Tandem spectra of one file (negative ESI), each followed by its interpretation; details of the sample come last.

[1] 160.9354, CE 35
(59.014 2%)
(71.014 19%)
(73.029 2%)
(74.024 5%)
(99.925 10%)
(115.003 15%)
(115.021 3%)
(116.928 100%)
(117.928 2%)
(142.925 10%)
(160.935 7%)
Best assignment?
Likely iron adduct ion: FeCH3N3OS-. (p = 0.95). tR 126 s.

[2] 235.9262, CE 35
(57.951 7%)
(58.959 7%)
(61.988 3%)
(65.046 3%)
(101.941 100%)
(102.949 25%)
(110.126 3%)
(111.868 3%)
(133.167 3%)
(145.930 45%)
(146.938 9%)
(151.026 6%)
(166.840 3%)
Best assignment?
Likely inorganic or metal-containing ion. (p = 0.80). tR 126 s.

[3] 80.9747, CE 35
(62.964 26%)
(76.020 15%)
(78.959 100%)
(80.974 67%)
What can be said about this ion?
Ion formula H2O3P-; adduct and structure open. Possibly formed in the source. tR 126 s.

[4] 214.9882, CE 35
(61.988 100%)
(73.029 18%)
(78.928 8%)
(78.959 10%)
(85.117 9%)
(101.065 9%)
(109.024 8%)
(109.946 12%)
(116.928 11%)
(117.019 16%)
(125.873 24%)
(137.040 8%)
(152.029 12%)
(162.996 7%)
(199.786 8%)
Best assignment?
Likely inorganic or metal-containing ion. A better scan would help confirm this. (p = 0.78). tR 126 s.

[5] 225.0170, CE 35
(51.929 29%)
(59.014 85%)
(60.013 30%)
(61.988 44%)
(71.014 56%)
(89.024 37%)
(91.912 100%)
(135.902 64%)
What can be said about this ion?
Ion formula probably C6H10O7P-. A better scan would help confirm this. Some main peaks are unassigned, so the spectrum may be mixed. tR 127 s.

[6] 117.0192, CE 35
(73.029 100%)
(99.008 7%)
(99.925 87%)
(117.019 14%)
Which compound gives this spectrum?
[M-H]- of C4H6O4, probably Succinic acid, O=C(O)CCC(=O)O. (p = 0.75) The spectrum may be mixed. tR 127 s.
Ranked candidates for C4H6O4 [M-H]-: Succinic acid, O=C(O)CCC(=O)O: 75% | none of these: 25%
Fragment ions: 73.029: C3H5O2- | 99.008: C4H3O3- | 117.019: C4H5O4- precursor

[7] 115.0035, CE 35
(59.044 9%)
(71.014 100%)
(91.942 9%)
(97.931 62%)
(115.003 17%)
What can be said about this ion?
Ion formula probably C4H3O4-. Possibly formed in the source. (p = 0.78). tR 127 s.
Fragment ions: 71.014: C3H3O2- | 115.003: C4H3O4- precursor

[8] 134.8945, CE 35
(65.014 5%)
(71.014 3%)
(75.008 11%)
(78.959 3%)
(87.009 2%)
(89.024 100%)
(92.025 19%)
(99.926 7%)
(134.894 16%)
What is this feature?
Not annotated. The spectrum may be mixed. tR 128 s.

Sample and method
Species: Homo sapiens
MS platform: Thermo Fusion Tribrid Orbitrap
Sample metadata: material: colon biopsy; treatment: after FMT-AID; clinical group: ulcerative colitis; chromatography: Reversed phase; ACQUITY UPLC CSH C18 (100 x 1 mm, 1.7 um); factor: Post-FMT
Dataset: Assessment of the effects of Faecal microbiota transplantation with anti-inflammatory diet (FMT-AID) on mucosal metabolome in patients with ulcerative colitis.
